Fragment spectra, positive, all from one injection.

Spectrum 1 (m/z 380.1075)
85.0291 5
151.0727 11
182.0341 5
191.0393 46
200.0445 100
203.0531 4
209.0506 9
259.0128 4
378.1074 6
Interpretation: Neutral losses: C6H12O6 to 200.0445. Fragments with one fitting formula: 85.0291 C4H5O2+. RT = 87 s

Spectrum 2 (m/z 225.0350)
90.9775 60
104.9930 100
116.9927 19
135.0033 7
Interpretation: Ranked ion formulas (unconfirmed): C7H14O4PS+ (67% of fragment height). RT = 85 s

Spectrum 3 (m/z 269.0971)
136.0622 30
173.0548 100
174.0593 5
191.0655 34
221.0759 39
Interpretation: Ranked ion formulas (unconfirmed): C10H22O4PS+ (63% of fragment height). RT = 86 s

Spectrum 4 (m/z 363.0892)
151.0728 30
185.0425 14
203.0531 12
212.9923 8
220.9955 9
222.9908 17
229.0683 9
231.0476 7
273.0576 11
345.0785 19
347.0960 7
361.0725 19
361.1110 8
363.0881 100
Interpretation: Neutral losses: C5H8O4 to 231.0476. RT = 92 s

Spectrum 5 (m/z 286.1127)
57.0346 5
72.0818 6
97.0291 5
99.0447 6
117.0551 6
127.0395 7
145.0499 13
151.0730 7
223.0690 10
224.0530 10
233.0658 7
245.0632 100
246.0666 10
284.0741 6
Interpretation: Ion C9H20NO9+, likely [M+NH4]+ of C9H16O9; structure open. Much of the strong signal is not assigned to this ion. RT = 91 s

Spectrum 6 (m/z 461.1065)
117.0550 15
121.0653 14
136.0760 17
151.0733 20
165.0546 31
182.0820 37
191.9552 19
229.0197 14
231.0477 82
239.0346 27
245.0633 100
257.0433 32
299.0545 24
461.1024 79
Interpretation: Neutral losses: C6H10O5 to 299.0545. Fragments with one fitting formula: 121.0653 C8H9O+, 117.0550 C5H9O3+. RT = 93 s

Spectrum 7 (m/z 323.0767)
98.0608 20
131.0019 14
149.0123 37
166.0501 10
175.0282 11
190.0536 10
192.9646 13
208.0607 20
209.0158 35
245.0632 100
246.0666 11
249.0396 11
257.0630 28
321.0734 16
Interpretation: Fragments with one fitting formula: 98.0608 C5H8NO+. RT = 92 s

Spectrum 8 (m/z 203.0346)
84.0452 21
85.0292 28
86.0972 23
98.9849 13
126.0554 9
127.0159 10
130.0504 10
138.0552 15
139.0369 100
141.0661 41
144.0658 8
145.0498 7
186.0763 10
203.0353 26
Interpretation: Fragments with one fitting formula: 141.0661 C6H9N2O2+, 130.0504 C5H8NO3+, 126.0554 C6H8NO2+, 84.0452 C4H6NO+. RT = 93 s

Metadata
Organism or sample type: Fusarium fujikuroi
Mass spectrometer: Q Exactive
Study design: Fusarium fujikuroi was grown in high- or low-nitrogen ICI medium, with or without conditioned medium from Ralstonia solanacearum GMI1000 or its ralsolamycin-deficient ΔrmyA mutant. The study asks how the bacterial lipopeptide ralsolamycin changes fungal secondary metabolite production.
Medium: low-nitrogen ICI medium (6 mM NH4NO3)
Material: culture extract
Treatment: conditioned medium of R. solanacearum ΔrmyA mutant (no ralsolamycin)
Project: Fusarium
